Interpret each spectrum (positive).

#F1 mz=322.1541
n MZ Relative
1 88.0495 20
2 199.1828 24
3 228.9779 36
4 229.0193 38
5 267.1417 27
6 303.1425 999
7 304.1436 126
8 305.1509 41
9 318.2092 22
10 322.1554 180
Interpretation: Tentative composition C19H20N3O2+. This scan alone may not settle the call. Observed at 121 s.

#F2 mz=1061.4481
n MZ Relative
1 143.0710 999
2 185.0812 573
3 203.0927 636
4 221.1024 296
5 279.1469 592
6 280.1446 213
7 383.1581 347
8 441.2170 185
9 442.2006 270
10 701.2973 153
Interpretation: Unassigned. Observed at 123 s.

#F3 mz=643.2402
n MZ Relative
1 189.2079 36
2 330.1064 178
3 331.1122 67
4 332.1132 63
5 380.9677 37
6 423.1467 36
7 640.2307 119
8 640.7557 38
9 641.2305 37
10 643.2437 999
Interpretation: Unknown. Observed at 56 s.

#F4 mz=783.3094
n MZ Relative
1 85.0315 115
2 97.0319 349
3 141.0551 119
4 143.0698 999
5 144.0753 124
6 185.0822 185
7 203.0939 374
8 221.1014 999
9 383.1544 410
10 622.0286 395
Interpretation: Fragments with one fitting formula: 141.0551 C7H9O3+. Observed at 41 s.

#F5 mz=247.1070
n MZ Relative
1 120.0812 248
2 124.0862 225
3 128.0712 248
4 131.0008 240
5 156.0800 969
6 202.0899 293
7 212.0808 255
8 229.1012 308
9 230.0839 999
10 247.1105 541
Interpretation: Fragments with one fitting formula: 128.0712 C6H10NO2+, 120.0812 C8H10N+. Observed at 124 s.

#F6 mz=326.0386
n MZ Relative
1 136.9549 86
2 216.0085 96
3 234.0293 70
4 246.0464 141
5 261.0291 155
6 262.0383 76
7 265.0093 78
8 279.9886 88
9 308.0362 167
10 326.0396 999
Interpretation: Tentative composition C11H12N5O3S2+. This scan alone may not settle the call. Observed at 125 s.

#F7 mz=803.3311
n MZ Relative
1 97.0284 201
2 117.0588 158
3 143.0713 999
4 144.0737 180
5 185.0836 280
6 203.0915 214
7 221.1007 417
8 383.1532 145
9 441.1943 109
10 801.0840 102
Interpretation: Fragments with one fitting formula: 97.0284 C5H5O2+. Observed at 126 s.

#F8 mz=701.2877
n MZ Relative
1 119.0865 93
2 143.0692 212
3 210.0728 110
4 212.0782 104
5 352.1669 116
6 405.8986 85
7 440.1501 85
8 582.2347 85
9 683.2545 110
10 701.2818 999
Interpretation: Unassigned. Observed at 120 s.

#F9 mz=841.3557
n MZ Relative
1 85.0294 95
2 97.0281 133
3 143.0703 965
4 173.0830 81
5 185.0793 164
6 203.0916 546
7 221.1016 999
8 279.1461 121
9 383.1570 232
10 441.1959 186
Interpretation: Tentative composition C33H61O24+. Observed at 117 s.
Annotated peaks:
  85.0294: C4H5O2+
  97.0281: C5H5O2+
  143.0703: C7H11O3+
  203.0916: C9H15O5+
  221.1016: C9H17O6+
  441.1959: C18H33O12+

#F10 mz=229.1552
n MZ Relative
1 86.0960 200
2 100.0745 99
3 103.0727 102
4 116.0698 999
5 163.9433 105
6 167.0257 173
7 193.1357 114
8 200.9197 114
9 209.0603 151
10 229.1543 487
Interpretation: Ion C11H21N2O3+, likely [M+H]+ of C11H20N2O3; structure open. Likely class: Carboxylic acids and derivatives. This scan alone may not settle the call. Observed at 118 s.
Annotated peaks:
  86.0960: C5H12N+
  116.0698: C5H10NO2+
  229.1543: C11H21N2O3+ precursor
Ranked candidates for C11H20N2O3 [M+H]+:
  H-Ile-Pro-OH, CCC(C)C(N)C(=O)N1CCCC1C(=O)O 0.09
  Leucylproline, CC(C)CC(N)C(=O)N1CCCC1C(=O)O 0.07
  not listed 0.84

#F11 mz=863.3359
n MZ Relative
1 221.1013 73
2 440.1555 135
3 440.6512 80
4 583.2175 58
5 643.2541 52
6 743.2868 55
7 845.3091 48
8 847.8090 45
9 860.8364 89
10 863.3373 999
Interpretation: Tentative composition C33H60NaO24+. Another ion of the same compound would help confirm this. Observed at 119 s.

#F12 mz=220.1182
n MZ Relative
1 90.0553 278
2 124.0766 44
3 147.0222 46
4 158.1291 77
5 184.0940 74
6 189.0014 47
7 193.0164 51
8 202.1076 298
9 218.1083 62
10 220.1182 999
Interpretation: Ion C9H18NO5+, likely [M+H]+ of C9H17NO5; structure open. Observed at 53 s.
Annotated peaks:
  90.0553: C3H8NO2+
  124.0766: C7H10NO+ (C2H8O4 lost)
  202.1076: C9H16NO4+ (H2O lost)
  220.1182: C9H18NO5+ precursor
Ranked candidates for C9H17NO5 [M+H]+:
  pantothenic acid, CC(C)(CO)C(O)C(=O)NCCC(=O)O 0.39
  not listed 0.61

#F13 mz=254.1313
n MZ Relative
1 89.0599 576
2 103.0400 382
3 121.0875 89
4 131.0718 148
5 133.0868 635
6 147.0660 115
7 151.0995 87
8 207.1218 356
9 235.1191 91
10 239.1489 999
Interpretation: Not annotated. Observed at 113 s.

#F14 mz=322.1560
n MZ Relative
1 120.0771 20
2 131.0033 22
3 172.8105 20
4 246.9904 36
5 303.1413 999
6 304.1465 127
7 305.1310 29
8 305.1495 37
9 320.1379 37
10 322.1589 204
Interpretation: Tentative composition C19H20N3O2+. This scan alone may not settle the call. Observed at 122 s.

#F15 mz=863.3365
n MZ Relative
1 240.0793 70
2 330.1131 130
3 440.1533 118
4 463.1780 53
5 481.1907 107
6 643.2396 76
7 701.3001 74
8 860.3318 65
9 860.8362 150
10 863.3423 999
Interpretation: Tentative composition C33H60NaO24+. Another ion of the same compound would help confirm this. Observed at 118 s.

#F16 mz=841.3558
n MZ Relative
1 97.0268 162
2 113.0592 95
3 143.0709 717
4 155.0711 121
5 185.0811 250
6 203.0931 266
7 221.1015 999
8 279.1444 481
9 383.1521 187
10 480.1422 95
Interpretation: Ion C33H61O24+, likely [M+H]+ of C33H60O24; structure open. Observed at 111 s.
Annotated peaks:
  113.0592: C6H9O2+
  143.0709: C7H11O3+
  155.0711: C8H11O3+
  185.0811: C9H13O4+
  221.1015: C9H17O6+
  279.1444: C12H23O7+

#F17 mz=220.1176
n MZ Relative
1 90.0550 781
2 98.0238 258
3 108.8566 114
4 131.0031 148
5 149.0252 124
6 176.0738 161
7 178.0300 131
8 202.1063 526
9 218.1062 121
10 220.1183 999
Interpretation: The ion is C9H18NO5+. Observed at 55 s.

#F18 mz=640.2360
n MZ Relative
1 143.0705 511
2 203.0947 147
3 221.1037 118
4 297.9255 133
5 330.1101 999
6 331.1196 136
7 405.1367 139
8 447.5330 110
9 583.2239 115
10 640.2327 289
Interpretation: Fragments with one fitting formula: 143.0705 C7H11O3+. Observed at 56 s.

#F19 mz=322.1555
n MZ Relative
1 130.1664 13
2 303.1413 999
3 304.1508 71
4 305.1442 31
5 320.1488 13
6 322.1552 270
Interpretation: Tentative composition C19H20N3O2+. This scan alone may not settle the call. Observed at 123 s.

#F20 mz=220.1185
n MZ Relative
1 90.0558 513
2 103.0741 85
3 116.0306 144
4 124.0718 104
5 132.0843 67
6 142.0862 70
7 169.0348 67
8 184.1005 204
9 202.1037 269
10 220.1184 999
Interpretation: The ion is C9H18NO5+. This scan alone may not settle the call. Observed at 61 s.

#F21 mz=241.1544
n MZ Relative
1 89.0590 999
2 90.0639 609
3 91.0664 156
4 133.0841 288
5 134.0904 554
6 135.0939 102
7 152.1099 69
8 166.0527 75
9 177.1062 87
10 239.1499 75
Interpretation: Tentative composition C12H21N2O3+. This scan alone may not settle the call. Observed at 114 s.

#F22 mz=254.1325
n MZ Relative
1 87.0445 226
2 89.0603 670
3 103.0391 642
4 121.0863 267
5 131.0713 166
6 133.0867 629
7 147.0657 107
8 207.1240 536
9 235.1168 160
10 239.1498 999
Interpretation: Not annotated. Observed at 115 s.

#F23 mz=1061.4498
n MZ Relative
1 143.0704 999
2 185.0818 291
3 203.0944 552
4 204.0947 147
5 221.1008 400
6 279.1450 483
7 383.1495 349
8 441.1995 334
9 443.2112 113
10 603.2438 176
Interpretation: Fragments with one fitting formula: 143.0704 C7H11O3+. Observed at 124 s.

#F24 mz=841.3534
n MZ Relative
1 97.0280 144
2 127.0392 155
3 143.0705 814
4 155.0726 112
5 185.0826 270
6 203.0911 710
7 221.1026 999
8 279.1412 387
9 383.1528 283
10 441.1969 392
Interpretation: Ion C33H61O24+, likely [M+H]+ of C33H60O24; structure open. Observed at 116 s.
Annotated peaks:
  97.0280: C5H5O2+
  127.0392: C6H7O3+
  143.0705: C7H11O3+
  203.0911: C9H15O5+
  221.1026: C9H17O6+
  441.1969: C18H33O12+

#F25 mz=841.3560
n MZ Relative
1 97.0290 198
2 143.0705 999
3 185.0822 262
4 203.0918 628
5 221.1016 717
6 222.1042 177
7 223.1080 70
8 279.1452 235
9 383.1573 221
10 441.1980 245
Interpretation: Ion C33H61O24+, likely [M+H]+ of C33H60O24; structure open. Observed at 117 s.
Annotated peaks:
  97.0290: C5H5O2+
  143.0705: C7H11O3+
  203.0918: C9H15O5+
  221.1016: C9H17O6+
  441.1980: C18H33O12+

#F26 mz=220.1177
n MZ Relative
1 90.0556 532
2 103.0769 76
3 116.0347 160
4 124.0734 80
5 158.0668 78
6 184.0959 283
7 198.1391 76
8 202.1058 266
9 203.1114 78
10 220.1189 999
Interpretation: The ion is C9H18NO5+. This scan alone may not settle the call. Observed at 54 s.

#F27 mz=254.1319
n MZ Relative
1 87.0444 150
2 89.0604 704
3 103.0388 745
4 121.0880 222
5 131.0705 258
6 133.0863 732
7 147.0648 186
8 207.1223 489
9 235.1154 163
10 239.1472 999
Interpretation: Unassigned. Observed at 114 s.

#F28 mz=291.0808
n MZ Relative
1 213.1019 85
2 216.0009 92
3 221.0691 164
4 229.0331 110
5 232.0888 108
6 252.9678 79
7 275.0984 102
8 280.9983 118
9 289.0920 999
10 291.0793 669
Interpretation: No annotation. Observed at 111 s.

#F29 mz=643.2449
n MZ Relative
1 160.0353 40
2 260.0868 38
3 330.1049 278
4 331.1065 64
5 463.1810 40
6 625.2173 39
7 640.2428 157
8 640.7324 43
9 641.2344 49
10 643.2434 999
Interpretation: Mass differences fit C6H12O6 to 463.1810. Observed at 54 s.

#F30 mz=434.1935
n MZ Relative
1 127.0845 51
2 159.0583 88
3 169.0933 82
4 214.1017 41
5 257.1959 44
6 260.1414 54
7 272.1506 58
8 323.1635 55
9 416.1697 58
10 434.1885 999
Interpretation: No annotation. Observed at 41 s.

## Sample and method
Species: Homo sapiens
Instrument: maXis impact HD
Preparation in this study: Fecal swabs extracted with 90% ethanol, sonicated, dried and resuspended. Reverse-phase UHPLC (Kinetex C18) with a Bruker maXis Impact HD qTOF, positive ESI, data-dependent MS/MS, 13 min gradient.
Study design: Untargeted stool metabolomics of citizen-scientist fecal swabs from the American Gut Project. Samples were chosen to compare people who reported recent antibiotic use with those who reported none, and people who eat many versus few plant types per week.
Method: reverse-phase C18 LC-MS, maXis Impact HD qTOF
Extract: 90% ethanol-water
Material: stool (fecal swab)
Title: American Gut Phase 1 - Metabolomics
